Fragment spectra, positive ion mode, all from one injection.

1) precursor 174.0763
(57.0456, 16)
(60.0565, 7)
(70.0659, 32) "C4H8N+"
(71.0612, 62)
(84.0815, 7) "C5H10N+"
(84.9604, 8)
(86.0607, 27) "C4H8NO+"
(87.0447, 100) "C4H7O2+"
(88.0876, 14)
(104.0712, 32) "C4H10NO2+"
(112.0762, 19) "C6H10NO+"
(116.0711, 11) "C5H10NO2+"
(128.1076, 7)
(143.0819, 7)
Interpretation: Ion C7H12NO4+, likely [M+H]+ of C7H11NO4; structure open. Confidence 0.84. RT 0.9 min.
Possible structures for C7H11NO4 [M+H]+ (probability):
CC(=O)C(=O)NCCCC(=O)O (in silico) (0.13)
not listed (0.87)

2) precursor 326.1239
(70.0658, 16) "C4H8N+"
(85.0291, 26) "C4H5O2+"
(98.9848, 37)
(107.0496, 34) "C7H7O+"
(123.0446, 24) "C7H7O2+"
(136.0759, 18) "C8H10NO+"
(148.0758, 23) "C9H10NO+"
(164.0708, 14) "C9H10NO2+"
(165.1024, 16)
(194.1043, 51)
(197.0385, 16)
(280.1175, 20)
(308.1147, 37) "C15H18NO6+"
(326.1240, 100) "precursor"
Interpretation: Ion formula C15H20NO7+; adduct and structure open. Confidence 0.96. RT 0.9 min.

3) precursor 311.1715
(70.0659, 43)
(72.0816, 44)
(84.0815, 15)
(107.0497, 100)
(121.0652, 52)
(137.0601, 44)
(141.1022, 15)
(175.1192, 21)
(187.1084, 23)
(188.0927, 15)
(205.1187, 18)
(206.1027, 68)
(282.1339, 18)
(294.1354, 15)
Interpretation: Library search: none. No formula scored well. Fragments with one fitting formula: 121.0652 C8H9O+, 107.0497 C7H7O+, 84.0815 C5H10N+, 72.0816 C4H10N+, 70.0659 C4H8N+. Possible markers: 70.0659 (proline immonium). RT 0.9 min.

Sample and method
Sample origin: Cyrtopodium glutiniferum
Instrument: Q Exactive Plus
Preparation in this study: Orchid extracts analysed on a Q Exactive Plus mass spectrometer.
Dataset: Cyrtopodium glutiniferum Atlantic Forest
